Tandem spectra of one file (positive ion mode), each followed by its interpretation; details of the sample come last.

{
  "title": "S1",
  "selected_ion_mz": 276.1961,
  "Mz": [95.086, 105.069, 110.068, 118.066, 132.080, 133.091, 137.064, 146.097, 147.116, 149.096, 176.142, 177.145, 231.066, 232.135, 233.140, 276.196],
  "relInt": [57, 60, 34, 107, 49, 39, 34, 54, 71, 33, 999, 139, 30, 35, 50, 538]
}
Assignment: Tentative composition C17H26NO2+. This scan alone may not settle the call. Eluted at 3.9 min.

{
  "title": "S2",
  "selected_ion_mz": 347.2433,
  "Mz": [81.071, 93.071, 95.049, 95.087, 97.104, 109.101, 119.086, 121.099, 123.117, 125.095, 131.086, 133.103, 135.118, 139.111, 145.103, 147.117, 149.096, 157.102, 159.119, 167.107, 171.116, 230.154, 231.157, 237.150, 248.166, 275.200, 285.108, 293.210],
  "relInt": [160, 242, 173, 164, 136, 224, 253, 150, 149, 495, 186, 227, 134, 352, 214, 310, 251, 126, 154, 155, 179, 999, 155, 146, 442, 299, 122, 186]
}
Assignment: C18H35O6+; most likely C18H34O6 as [M+H]+. No structure assigned. Likely class: Fatty Acyls. This scan alone may not settle the call. Eluted at 3.9 min.
Assigned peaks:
  81.071 = C6H9+
  93.071 = C7H9+
  95.049 = C6H7O+
  109.101 = C8H13+
  119.086 = C9H11+
  123.117 = C9H15+
  125.095 = C8H13O+
  131.086 = C10H11+
  133.103 = C10H13+
  135.118 = C10H15+
  139.111 = C9H15O+
  147.117 = C11H15+
  149.096 = C10H13O+
  157.102 = C12H13+
  167.107 = C10H15O2+
  171.116 = C13H15+
  275.200 = C18H27O2+ (H8O4 lost)
  293.210 = C18H29O3+ (3 H2O lost)

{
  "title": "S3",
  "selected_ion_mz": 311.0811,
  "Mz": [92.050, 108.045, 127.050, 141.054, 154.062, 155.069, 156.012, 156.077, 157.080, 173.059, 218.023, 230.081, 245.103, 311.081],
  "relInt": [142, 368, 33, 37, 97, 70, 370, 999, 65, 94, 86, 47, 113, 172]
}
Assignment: Likely Sulfadimethoxine, COc1cc(NS(=O)(=O)c2ccc(N)cc2)nc(OC)n1 (C12H14N4O4S, [M+H]+). Likely class: Benzene and substituted derivatives. Eluted at 3.9 min.
Possible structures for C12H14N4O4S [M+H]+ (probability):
  Sulfadimethoxine, COc1cc(NS(=O)(=O)c2ccc(N)cc2)nc(OC)n1, p=0.79
  sulphamoprine, COc1cc(OC)nc(NS(=O)(=O)c2ccc(N)cc2)n1, p=0.09
  Sulfadoxine, COc1ncnc(NS(=O)(=O)c2ccc(N)cc2)c1OC, p=0.05
  none of these, p=0.07
Assigned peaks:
  92.050 = C6H6N+ (piece *c1ccc(N)cc1)
  108.045 = C6H6NO+
  154.062 = C6H8N3O2+ (piece *Nc1cc(OC)nc(OC)n1)
  156.012 = C6H6NO2S+ (piece *S(=O)(=O)c1ccc(N)cc1)
  156.077 = C6H10N3O2+ (piece *Nc1cc(OC)nc(OC)n1)
  218.023 = C6H8N3O4S+ (piece *S(=O)(=O)Nc1cc(OC)nc(OC)n1)
  245.103 = C12H13N4O2+ (H2O2S lost)
  311.081 = precursor

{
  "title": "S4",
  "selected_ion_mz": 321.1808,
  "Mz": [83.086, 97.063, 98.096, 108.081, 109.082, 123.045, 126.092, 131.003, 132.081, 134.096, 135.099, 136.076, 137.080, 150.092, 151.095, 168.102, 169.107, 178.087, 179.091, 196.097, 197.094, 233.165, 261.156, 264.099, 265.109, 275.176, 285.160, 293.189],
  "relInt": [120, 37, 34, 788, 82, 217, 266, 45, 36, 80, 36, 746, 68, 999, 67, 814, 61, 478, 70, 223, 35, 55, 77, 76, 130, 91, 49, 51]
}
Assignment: C17H25N2O4+; most likely C17H24N2O4 as [M+H]+. No structure assigned. Eluted at 4.0 min.
Assigned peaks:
  83.086 = C6H11+
  108.081 = C7H10N+
  126.092 = C7H12NO+
  134.096 = C9H12N+
  136.076 = C8H10NO+
  150.092 = C9H12NO+
  168.102 = C9H14NO2+
  178.087 = C10H12NO2+
  196.097 = C10H14NO3+
  233.165 = C14H21N2O+ (C3H4O3 lost)
  275.176 = C16H23N2O2+ (CH2O2 lost)
  285.160 = C17H21N2O2+ (2 H2O lost)

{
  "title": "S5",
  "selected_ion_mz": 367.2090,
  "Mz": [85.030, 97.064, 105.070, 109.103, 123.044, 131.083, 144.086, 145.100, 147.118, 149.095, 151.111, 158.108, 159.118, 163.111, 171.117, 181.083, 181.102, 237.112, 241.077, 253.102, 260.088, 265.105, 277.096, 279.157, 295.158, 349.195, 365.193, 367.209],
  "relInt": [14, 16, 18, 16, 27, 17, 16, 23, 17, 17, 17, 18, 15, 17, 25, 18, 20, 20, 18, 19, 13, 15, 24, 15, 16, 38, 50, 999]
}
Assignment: Tentative composition C18H32NaO6+. This scan alone may not settle the call. Eluted at 4.1 min.

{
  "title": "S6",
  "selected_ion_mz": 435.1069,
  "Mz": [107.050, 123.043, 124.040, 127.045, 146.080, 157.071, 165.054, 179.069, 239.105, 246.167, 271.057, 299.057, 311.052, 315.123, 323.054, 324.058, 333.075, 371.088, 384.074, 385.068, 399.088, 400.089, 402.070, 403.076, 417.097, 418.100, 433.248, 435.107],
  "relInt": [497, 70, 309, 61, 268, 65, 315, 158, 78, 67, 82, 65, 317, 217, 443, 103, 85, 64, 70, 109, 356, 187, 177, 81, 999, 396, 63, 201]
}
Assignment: C24H19O8+; most likely C24H18O8 as [M+H]+. No structure assigned. Eluted at 4.1 min.
Assigned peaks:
  107.050 = C7H7O+
  165.054 = C9H9O3+
  179.069 = C10H11O3+
  299.057 = C16H11O6+
  323.054 = C18H11O6+
  333.075 = C20H13O5+
  399.088 = C24H15O6+ (2 H2O lost)
  417.097 = C24H17O7+ (H2O lost)
  435.107 = precursor

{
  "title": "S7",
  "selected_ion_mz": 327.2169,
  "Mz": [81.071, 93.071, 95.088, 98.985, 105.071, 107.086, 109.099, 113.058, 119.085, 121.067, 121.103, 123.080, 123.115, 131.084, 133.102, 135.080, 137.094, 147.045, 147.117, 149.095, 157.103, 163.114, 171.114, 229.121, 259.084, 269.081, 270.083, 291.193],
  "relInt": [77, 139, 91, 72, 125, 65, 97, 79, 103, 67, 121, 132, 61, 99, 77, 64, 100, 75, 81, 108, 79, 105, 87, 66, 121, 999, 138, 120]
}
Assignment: Tentative composition C18H31O5+. Another ion of the same compound would help confirm this. Much of the strong signal is not assigned to this ion. Eluted at 4.1 min.

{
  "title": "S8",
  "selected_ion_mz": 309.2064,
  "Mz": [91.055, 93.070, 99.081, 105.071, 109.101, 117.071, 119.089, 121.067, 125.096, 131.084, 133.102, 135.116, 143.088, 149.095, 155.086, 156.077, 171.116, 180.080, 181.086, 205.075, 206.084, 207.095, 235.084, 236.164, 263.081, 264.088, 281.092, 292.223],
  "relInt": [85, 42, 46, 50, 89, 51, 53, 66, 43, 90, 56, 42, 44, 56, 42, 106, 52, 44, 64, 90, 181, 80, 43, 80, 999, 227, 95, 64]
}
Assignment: Tentative composition C18H29O4+. This scan alone may not settle the call. Much of the strong signal is not assigned to this ion. Eluted at 4.1 min.

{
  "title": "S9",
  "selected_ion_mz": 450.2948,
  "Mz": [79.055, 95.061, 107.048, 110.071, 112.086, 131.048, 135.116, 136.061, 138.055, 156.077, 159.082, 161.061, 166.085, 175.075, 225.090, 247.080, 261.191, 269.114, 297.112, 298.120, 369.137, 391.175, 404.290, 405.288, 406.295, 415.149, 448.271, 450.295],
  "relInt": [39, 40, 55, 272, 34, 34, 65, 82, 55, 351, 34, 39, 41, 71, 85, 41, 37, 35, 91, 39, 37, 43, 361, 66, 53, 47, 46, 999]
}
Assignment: Tentative composition C24H40N3O5+. This scan alone may not settle the call. Eluted at 4.2 min.
Assigned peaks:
  79.055 = C6H7+
  95.061 = C5H7N2+
  110.071 = C5H8N3+
  112.086 = C5H10N3+
  135.116 = C10H15+
  136.061 = C4H10NO4+
  138.055 = C7H8NO2+
  156.077 = C6H10N3O2+
  166.085 = C9H12NO2+
  175.075 = C11H11O2+
  269.114 = C12H17N2O5+
  404.290 = C23H38N3O3+ (CH2O2 lost)
  450.295 = precursor

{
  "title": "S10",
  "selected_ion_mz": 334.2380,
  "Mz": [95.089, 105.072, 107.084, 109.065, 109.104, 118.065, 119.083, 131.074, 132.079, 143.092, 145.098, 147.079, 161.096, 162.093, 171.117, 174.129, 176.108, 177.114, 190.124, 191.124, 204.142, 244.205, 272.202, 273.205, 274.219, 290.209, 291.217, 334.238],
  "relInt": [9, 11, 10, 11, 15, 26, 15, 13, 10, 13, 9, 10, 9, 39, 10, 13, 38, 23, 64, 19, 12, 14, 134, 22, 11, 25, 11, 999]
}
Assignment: C20H32NO3+; most likely C20H31NO3 as [M+H]+. No structure assigned. Eluted at 4.2 min.
Possible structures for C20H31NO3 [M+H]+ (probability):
  CC12CCC3(OCCO3)C(C)(C)C1CCC1(C(N)=O)CCCC=C12, p=0.06
  CC12CCC3(OCCO3)C(C)(C)C1CCC1(C=NO)CCCC=C12, p=0.05
  none of these, p=0.89
Assigned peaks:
  109.065 = C7H9O+
  118.065 = C8H8N+
  161.096 = C11H13O+
  162.093 = C10H12NO+
  171.117 = C13H15+
  174.129 = C12H16N+
  176.108 = C11H14NO+
  190.124 = C12H16NO+
  244.205 = C17H26N+ (C3H6O3 lost)
  272.202 = C18H26NO+ (C2H6O2 lost)
  334.238 = precursor

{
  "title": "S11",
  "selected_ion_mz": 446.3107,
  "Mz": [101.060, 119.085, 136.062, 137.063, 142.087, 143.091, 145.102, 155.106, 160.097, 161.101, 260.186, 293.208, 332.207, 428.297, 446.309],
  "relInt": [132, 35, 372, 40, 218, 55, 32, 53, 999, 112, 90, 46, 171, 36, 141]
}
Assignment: Tentative composition C23H44NO7+. Eluted at 4.3 min.
Possible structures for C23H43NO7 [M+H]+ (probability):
  CCC1CCC(C)C(OC2C(C)CC(C)C(OC3OCC(C)(O)C(NC)C3O)C2O)O1, p=0.33
  none of these, p=0.67
Assigned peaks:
  101.060 = C5H9O2+
  136.062 = C4H10NO4+
  142.087 = C7H12NO2+
  155.106 = C9H15O2+
  160.097 = C7H14NO3+
  260.186 = C13H26NO4+
  332.207 = C16H30NO6+
  446.309 = precursor

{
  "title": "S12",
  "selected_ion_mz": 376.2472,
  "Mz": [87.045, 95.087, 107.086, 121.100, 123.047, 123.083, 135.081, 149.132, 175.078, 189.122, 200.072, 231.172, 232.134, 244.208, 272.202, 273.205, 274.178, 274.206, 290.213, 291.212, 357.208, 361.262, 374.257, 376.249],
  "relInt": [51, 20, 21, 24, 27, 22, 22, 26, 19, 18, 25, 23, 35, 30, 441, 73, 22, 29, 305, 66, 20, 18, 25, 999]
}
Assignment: Tentative composition C22H34NO4+. Eluted at 4.3 min.
Assigned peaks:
  107.086 = C8H11+
  135.081 = C9H11O+
  149.132 = C11H17+
  200.072 = C12H10NO2+
  232.134 = C14H18NO2+
  244.208 = C17H26N+
  272.202 = C18H26NO+
  290.213 = C18H28NO2+ (C4H6O2 lost)
  376.249 = precursor

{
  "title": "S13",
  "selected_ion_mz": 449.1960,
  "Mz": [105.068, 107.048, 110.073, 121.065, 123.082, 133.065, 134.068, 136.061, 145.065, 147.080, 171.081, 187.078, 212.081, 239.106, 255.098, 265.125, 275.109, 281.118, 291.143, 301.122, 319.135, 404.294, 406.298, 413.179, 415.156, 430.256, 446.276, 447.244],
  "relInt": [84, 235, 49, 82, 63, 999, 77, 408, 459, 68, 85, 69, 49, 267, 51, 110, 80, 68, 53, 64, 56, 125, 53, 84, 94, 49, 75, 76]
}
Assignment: C27H29O6+; most likely C27H28O6 as [M+H]+. No structure assigned. Eluted at 4.4 min.
Assigned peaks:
  121.065 = C8H9O+
  123.082 = C8H11O+
  133.065 = C9H9O+
  145.065 = C10H9O+
  147.080 = C10H11O+
  171.081 = C12H11O+
  239.106 = C16H15O2+
  281.118 = C18H17O3+
  301.122 = C21H17O2+
  319.135 = C21H19O3+
  415.156 = C26H23O5+ (CH6O lost)

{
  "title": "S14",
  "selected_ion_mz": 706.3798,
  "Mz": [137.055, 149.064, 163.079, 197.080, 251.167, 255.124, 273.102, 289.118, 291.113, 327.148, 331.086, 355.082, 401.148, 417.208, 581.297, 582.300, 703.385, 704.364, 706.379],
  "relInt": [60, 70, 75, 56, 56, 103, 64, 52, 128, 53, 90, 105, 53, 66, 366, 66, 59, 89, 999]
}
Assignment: Tentative composition C36H53N5NaO8+. This scan alone may not settle the call. Eluted at 4.4 min.
Assigned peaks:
  251.167 = C18H21N+•
  417.208 = C27H29O4+
  706.379 = precursor

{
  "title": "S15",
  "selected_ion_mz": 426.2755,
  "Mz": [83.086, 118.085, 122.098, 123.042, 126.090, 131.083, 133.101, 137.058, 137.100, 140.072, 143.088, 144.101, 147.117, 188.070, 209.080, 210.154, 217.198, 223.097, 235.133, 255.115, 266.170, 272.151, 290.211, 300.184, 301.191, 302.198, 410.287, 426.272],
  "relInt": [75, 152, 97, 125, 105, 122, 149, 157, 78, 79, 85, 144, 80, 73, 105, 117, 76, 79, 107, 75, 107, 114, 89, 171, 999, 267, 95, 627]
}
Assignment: Fragments with one fitting formula: 147.117 C11H15+, 140.072 C7H10NO2+, 83.086 C6H11+. No formula scored well. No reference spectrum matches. Eluted at 4.4 min.

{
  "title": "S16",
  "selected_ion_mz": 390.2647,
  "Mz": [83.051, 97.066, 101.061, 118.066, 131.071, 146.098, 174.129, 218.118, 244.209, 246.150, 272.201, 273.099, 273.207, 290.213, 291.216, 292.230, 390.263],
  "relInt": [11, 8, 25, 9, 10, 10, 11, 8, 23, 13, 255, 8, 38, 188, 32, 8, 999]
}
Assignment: C23H36NO4+; most likely C23H35NO4 as [M+H]+. No structure assigned. Eluted at 4.4 min.
Assigned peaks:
  101.061 = C5H9O2+
  131.071 = C6H11O3+
  174.129 = C12H16N+
  246.150 = C15H20NO2+
  272.201 = C18H26NO+
  290.213 = C18H28NO2+
  390.263 = precursor

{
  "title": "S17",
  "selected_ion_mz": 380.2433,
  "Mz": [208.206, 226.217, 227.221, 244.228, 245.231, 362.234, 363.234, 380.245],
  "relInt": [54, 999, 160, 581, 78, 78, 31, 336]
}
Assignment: C21H34NO5+; most likely C21H33NO5 as [M+H]+. No structure assigned. Eluted at 4.4 min.
Assigned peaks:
  208.206 = C14H26N+
  226.217 = C14H28NO+
  244.228 = C14H30NO2+
  362.234 = C21H32NO4+ (H2O lost)
  380.245 = precursor

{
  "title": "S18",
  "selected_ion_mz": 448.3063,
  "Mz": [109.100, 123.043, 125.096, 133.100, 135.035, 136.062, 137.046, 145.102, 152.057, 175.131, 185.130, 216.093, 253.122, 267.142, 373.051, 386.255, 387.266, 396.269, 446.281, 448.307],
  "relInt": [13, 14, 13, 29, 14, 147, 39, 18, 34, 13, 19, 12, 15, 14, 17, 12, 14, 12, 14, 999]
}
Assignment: Tentative composition C26H42NO5+. This scan alone may not settle the call. Eluted at 4.6 min.

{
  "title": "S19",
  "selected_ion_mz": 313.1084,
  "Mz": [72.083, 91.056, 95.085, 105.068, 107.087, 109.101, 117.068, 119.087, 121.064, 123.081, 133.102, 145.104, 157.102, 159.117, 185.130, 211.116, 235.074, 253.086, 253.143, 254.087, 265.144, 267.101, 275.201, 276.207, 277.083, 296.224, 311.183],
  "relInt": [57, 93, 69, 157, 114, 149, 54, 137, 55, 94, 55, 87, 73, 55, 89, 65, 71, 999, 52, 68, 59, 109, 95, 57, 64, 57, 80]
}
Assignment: C18H17O5+; most likely C18H16O5 as [M+H]+. No structure assigned. Eluted at 4.6 min.
Assigned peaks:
  95.085 = C7H11+
  119.087 = C9H11+
  121.064 = C8H9O+
  123.081 = C8H11O+
  133.102 = C10H13+
  157.102 = C12H13+
  253.086 = C16H13O3+ (C2H4O2 lost)
  267.101 = C17H15O3+ (CH2O2 lost)

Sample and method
Source: Ceratotherium simum simum
Acquired on: maXis
Study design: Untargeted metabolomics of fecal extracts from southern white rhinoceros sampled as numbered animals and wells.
Material: feces
Method: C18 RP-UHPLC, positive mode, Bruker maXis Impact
Extract: methanol
Data set: SD Zoo - TheWilds - Maxis
Keywords: Rhino, fecal
